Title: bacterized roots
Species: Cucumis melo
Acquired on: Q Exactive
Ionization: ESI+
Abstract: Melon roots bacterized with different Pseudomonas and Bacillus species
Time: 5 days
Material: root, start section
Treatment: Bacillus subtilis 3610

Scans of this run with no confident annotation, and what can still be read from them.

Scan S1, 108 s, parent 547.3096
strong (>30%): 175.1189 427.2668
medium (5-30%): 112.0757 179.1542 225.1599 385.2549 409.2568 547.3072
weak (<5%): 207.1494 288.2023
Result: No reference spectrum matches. No confident formula. Low-mass fragments fit 112.0757 C6H10NO+.

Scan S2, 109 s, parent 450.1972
strong (>30%): 137.0597 [C8H9O2+]
medium (5-30%): 85.0286 [C4H5O2+] 97.0285 [C5H5O2+] 115.0390 [C5H7O3+] 133.0494 [C5H9O4+] 145.0490 [C6H9O4+]
weak (<5%): 87.0441 [C4H7O2+] 107.0492 121.0645 127.0397 [C6H7O3+]
Result: [M+NH4]+ of C19H28O11; a weak lead is Benzyl gentiobioside, OCC1OC(OCC2OC(OCc3ccccc3)C(O)C(O)C2O)C(O)C(O)C1O or something close to it.

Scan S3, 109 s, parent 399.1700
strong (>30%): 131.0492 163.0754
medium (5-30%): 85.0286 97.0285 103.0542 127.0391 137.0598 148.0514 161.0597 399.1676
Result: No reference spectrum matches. Candidate ion formulas, none certain: C25H23N2O3+ 0.24; C17H27N4O5S+ 0.12. Low-mass fragments fit 127.0391 C6H7O3+, 103.0542 C8H7+, 97.0285 C5H5O2+, 85.0286 C4H5O2+.

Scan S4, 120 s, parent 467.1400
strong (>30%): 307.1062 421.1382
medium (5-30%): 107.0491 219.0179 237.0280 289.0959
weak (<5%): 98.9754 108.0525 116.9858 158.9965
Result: Likely metal adduct ion.

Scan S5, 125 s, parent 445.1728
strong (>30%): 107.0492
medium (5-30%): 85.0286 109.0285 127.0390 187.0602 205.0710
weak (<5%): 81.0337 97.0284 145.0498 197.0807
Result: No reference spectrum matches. Candidate ion formulas, none certain: C21H25N4O7+ 0.31; C20H29O11+ 0.20. Low-mass fragments fit 127.0390 C6H7O3+, 109.0285 C6H5O2+, 107.0492 C7H7O+, 85.0286 C4H5O2+.

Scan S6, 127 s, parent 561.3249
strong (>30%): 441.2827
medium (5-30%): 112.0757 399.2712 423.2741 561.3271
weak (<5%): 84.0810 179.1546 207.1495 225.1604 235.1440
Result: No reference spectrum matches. No confident formula. Low-mass fragments fit 112.0757 C6H10NO+.

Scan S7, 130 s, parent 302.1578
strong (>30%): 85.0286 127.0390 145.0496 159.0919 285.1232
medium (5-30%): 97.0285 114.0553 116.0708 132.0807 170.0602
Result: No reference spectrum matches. No confident formula. Low-mass fragments fit 159.0919 C10H11N2+, 132.0807 C9H10N+, 116.0708 C5H10NO2+, 97.0285 C5H5O2+, 85.0286 C4H5O2+. Commonly read as 159.0919 (tryptophan immonium), though other structures fit.

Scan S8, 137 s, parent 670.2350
strong (>30%): 124.0395 [C6H6NO2+] 268.0818 [C12H14NO6+] 374.1243 [C19H20NO7+]
medium (5-30%): 107.0491 [C7H7O+]
weak (<5%): 106.0280 286.9360 346.2316 414.7465 503.5331 510.9597
Result: Best ion formula, uncertain: C30H40NO16+.
